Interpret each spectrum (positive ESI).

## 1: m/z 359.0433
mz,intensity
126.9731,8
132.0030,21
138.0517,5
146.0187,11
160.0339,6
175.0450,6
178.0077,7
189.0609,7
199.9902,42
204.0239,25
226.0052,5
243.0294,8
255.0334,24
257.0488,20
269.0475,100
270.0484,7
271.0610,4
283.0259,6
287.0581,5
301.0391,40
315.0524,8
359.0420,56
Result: Best ion formula, uncertain: C10H8N8NaO6+. This ion alone may not settle the call. Confidence 0.73. RT 16 s.
Peak assignments: m/z 199.9902 C3H3N3NaO6+ (C7H5N5 lost); m/z 226.0052 C5H5N3NaO6+ (C5H3N5 lost); m/z 287.0581 C8H8N8NaO3+ (C2O3 lost); m/z 301.0391 C8H6N8NaO4+ (C2H2O2 lost); m/z 315.0524 C9H8N8NaO4+ (CO2 lost); m/z 359.0420 precursor

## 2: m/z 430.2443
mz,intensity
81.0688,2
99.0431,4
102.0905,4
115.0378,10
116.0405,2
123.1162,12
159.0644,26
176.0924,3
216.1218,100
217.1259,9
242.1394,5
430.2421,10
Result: [M+H]+ of C21H35NO8, probably COC(=O)CCC(=O)OCCN1C(C)(C)CC(OC(=O)CCC(=O)OC)CC1(C)C. Likely class: Carboxylic acids and derivatives. Confidence 0.78. RT 241 s.
Ranked candidates for C21H35NO8 [M+H]+: COC(=O)CCC(=O)OCCN1C(C)(C)CC(OC(=O)CCC(=O)OC)CC1(C)C: 78%; not listed: 22%
Peak assignments: m/z 102.0905 C5H12NO+; m/z 115.0378 C5H7O3+ (piece *C(=O)CCC(=O)OC); m/z 123.1162 C9H15+; m/z 159.0644 C7H11O4+ (piece *CCOC(=O)CCC(=O)OC); m/z 216.1218 C10H18NO4+; m/z 242.1394 C12H20NO4+ (C9H16O4 lost); m/z 430.2421 precursor

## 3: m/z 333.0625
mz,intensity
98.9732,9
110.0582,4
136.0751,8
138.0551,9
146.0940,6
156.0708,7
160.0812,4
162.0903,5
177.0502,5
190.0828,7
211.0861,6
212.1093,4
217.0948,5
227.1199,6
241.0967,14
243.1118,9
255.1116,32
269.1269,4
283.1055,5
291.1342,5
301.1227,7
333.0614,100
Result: The ion is C12H14N4NaO4S+. This ion alone may not settle the call. RT 269 s.

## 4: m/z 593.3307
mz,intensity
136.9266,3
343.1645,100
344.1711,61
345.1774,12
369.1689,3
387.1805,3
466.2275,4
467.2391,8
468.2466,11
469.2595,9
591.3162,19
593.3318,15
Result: Ion C33H45N4O6+, likely [M+H]+ of C33H44N4O6; structure open. Confidence 0.86. RT 283 s.
Ranked candidates for C33H44N4O6 [M+H]+: CCC1=C(C)C(=O)NC1CC1=NC(=Cc2[nH]c(CC3NC(=O)C(CC)C3C)c(C)c2CCC(=O)O)C(CCC(=O)O)=C1C (in silico): 12%; CCC=C(C)C(Cc1[nH]c(C=C2N=C(CC3NC(=O)C(C)=C3CC)C(C)=C2CCC(=O)O)c(CCC(=O)O)c1C)NC=O: 4%; not listed: 84%
Peak assignments: m/z 343.1645 C19H23N2O4+; m/z 344.1711 C19H24N2O4+•; m/z 467.2391 C28H35O6+ (C5H10N4 lost); m/z 468.2466 C26H34N3O5+ (C7H11NO lost); m/z 593.3318 precursor

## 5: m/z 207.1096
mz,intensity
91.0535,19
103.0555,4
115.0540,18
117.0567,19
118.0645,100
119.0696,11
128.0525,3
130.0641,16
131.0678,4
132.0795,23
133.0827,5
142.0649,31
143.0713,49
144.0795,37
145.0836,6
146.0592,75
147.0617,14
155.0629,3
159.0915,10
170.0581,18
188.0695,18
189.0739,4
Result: The ion is C9H16N2NaO2+. This ion alone may not settle the call. RT 64 s.

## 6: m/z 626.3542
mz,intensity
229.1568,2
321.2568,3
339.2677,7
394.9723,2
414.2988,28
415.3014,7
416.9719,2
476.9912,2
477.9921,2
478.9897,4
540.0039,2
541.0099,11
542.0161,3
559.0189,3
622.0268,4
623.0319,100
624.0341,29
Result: Ion C32H52NO11+, likely [M+H]+ of C32H51NO11; structure open. Much of the strong signal is not assigned to this ion. RT 325 s.

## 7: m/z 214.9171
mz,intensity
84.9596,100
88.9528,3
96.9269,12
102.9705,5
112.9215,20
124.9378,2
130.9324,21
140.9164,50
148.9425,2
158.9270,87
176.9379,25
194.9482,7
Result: Likely inorganic or metal-containing ion. Confidence 0.80. RT 13 s.

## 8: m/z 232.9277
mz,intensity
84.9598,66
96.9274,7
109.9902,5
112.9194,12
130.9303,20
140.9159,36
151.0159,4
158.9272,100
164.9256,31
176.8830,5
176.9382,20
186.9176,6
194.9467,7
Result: Likely inorganic or metal-containing ion. Confidence 0.80. RT 13 s.

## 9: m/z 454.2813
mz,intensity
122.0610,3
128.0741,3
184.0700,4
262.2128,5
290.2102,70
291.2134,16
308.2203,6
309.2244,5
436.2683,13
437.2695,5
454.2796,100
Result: Ion C24H40NO7+, likely [M+H]+ of C24H39NO7; structure open. Confidence 0.86. RT 275 s.
Peak assignments: m/z 290.2102 C18H28NO2+ (C6H12O5 lost); m/z 308.2203 C18H30NO3+ (C6H10O4 lost); m/z 309.2244 C15H33O6+ (C9H7NO lost); m/z 436.2683 C24H38NO6+ (H2O lost); m/z 454.2796 precursor

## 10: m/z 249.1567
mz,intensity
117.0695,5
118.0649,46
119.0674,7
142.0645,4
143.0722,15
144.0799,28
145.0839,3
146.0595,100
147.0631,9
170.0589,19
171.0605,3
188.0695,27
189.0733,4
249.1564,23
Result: Best ion formula, uncertain: C12H22N2NaO2+. This ion alone may not settle the call. Much of the strong signal is not assigned to this ion. RT 112 s.

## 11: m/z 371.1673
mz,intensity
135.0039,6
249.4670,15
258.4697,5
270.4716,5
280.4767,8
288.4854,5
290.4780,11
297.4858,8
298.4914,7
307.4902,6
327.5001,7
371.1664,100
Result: Best ion formula, uncertain: C16H28NaO8+. A better scan would help confirm this. RT 277 s.

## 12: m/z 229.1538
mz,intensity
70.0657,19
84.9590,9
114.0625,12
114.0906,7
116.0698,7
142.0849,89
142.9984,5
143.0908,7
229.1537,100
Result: [M]+ of C11H21N2O3; best candidate, uncertain: Tmap, CC(C(=O)N1CCCC1C(=O)[O-])[N+](C)(C)C. Confidence 0.63. RT 26 s.
Ranked candidates: Tmap, CC(C(=O)N1CCCC1C(=O)[O-])[N+](C)(C)C as [M]+: 63%; C[N+](C)(C)CCC(=O)N1CCCC1C(=O)O as [M]+ (in silico): 3%; not listed: 34%
Peak assignments: m/z 70.0657 C4H8N+ (C7H13NO3 lost); m/z 114.0906 C6H12NO+ (C5H9NO2 lost); m/z 116.0698 C5H10NO2+ (C6H11NO lost); m/z 142.0849 C7H12NO2+ (C4H9NO lost); m/z 229.1537 precursor

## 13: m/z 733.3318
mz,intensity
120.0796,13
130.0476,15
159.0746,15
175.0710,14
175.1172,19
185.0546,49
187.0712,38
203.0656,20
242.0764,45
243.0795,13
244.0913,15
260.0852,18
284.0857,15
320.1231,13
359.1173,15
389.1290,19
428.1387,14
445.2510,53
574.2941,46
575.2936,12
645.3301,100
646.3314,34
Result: Low-mass fragments fit 120.0796 C8H10N+. RT 228 s.

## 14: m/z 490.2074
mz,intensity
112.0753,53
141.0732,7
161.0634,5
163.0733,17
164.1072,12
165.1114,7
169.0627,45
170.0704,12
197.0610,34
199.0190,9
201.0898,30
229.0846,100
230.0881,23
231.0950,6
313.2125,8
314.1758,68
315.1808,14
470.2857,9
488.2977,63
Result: Losses from the precursor: C6H8O6 to 314.1758. Low-mass fragments fit 164.1072 C10H14NO+. RT 322 s.

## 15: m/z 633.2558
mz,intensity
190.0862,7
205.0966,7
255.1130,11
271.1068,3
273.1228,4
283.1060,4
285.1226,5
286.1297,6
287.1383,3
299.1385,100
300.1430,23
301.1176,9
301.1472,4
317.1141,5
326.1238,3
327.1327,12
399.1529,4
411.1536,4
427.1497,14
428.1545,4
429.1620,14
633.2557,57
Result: Best ion formula, uncertain: C33H37N4O9+. Confidence 0.66. RT 349 s.
Peak assignments: m/z 190.0862 C11H12NO2+; m/z 205.0966 C11H13N2O2+; m/z 255.1130 C15H15N2O2+; m/z 285.1226 C16H17N2O3+; m/z 299.1385 C17H19N2O3+; m/z 301.1176 C16H17N2O4+; m/z 327.1327 C18H19N2O4+; m/z 399.1529 C21H23N2O6+; m/z 411.1536 C22H23N2O6+; m/z 633.2557 precursor

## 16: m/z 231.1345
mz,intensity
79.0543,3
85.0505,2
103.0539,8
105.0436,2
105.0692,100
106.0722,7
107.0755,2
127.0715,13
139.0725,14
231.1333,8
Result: Ion C11H15N6+, likely [M+H]+ of C11H14N6; structure open. Confidence 0.79. RT 222 s.
Ranked candidates for C11H14N6 [M+H]+: 2-N-[(2-methylphenyl)methyl]-1,3,5-triazine-2,4,6-triamine, Cc1ccccc1CNc1nc(N)nc(N)n1: 50%; 2-N-[(4-methylphenyl)methyl]-1,3,5-triazine-2,4,6-triamine, Cc1ccc(CNc2nc(N)nc(N)n2)cc1: 4%; not listed: 46%

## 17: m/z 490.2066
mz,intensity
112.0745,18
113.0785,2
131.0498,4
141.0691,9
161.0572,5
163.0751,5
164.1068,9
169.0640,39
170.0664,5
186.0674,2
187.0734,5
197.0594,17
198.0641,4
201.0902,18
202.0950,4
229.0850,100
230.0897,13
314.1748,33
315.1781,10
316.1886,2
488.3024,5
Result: Ion C25H32NO9+, likely [M+H]+ of C25H31NO9; structure open. Likely class: Organooxygen compounds. Confidence 0.87. RT 298 s.
Ranked candidates for C25H31NO9 [M+H]+: COc1cc(C=CC=CC=CC(=O)N2CCCCC2)ccc1OC1OC(C(=O)O)C(O)C(O)C1O (in silico): 15%; not listed: 85%
Peak assignments: m/z 112.0745 C6H10NO+; m/z 141.0691 C11H9+; m/z 163.0751 C10H11O2+; m/z 164.1068 C10H14NO+; m/z 169.0640 C12H9O+; m/z 187.0734 C12H11O2+; m/z 197.0594 C13H9O2+; m/z 201.0902 C13H13O2+; m/z 229.0850 C14H13O3+; m/z 314.1748 C19H24NO3+ (C6H8O6 lost)

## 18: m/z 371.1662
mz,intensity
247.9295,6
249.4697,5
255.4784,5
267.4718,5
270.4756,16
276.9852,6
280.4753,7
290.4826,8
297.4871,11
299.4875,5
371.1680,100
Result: Best ion formula, uncertain: C16H28NaO8+. A better scan would help confirm this. RT 276 s.

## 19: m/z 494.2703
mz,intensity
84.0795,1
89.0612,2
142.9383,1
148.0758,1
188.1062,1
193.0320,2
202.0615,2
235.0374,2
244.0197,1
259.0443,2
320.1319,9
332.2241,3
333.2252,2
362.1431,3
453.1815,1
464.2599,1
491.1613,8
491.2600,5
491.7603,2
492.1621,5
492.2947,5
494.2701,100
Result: Losses from the precursor: CH2O to 464.2599. Low-mass fragments fit 84.0795 C5H10N+. RT 267 s.

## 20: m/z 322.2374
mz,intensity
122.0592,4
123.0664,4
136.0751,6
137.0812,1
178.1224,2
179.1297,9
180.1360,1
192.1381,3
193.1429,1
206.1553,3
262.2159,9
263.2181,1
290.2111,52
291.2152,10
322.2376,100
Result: Tentatively methyl 12-(5-hydroxy-6-methyl-2-pyridinyl)dodecanoate, COC(=O)CCCCCCCCCCCc1ccc(O)c(C)n1 or a related isomer (C19H31NO3, [M+H]+). Confidence 0.50. RT 321 s.
Ranked candidates for C19H31NO3 [M+H]+: methyl 12-(5-hydroxy-6-methyl-2-pyridinyl)dodecanoate, COC(=O)CCCCCCCCCCCc1ccc(O)c(C)n1: 27%; not listed: 73%
Peak assignments: m/z 122.0592 C7H8NO+; m/z 136.0751 C8H10NO+ (C11H22O2 lost); m/z 179.1297 C11H17NO+•; m/z 192.1381 C12H18NO+ (C7H14O2 lost); m/z 262.2159 C17H28NO+ (C2H4O2 lost); m/z 290.2111 C18H28NO2+ (CH4O lost); m/z 322.2376 precursor

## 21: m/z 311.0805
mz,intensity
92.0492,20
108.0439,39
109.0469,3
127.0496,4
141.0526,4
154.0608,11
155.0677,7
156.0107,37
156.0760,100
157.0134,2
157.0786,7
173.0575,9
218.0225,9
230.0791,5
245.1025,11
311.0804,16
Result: [M+H]+ of C12H14N4O4S, probably Sulfadimethoxine, COc1cc(NS(=O)(=O)c2ccc(N)cc2)nc(OC)n1. Likely class: Benzene and substituted derivatives. Confidence 0.79. RT 269 s.
Ranked candidates for C12H14N4O4S [M+H]+: Sulfadimethoxine, COc1cc(NS(=O)(=O)c2ccc(N)cc2)nc(OC)n1: 79%; sulphamoprine, COc1cc(OC)nc(NS(=O)(=O)c2ccc(N)cc2)n1: 9%; Sulfadoxine, COc1ncnc(NS(=O)(=O)c2ccc(N)cc2)c1OC: 5%; not listed: 7%
Peak assignments: m/z 92.0492 C6H6N+ (piece *c1ccc(N)cc1); m/z 108.0439 C6H6NO+; m/z 154.0608 C6H8N3O2+ (piece *Nc1cc(OC)nc(OC)n1); m/z 156.0107 C6H6NO2S+ (piece *S(=O)(=O)c1ccc(N)cc1); m/z 156.0760 C6H10N3O2+ (piece *Nc1cc(OC)nc(OC)n1); m/z 218.0225 C6H8N3O4S+ (piece *S(=O)(=O)Nc1cc(OC)nc(OC)n1); m/z 245.1025 C12H13N4O2+ (H2O2S lost); m/z 311.0804 precursor

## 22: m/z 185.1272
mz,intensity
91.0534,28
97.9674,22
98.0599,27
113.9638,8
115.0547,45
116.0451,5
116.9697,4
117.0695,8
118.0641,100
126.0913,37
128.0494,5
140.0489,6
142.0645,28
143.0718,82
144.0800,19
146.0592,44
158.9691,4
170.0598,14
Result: Best ion formula, uncertain: C9H17N2O2+. Much of the strong signal is not assigned to this ion. RT 65 s.

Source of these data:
Organism or sample type: Homo sapiens
Instrument: maXis
Preparation in this study: Plasma extracts analysed by reversed-phase C18 LC-MS/MS on a maXis QTOF in positive mode.
Sample: method: C18 reversed phase, positive mode, maXis QTOF; material: blood plasma
Data set: ONR - Human-Plasma - QTOF
Repository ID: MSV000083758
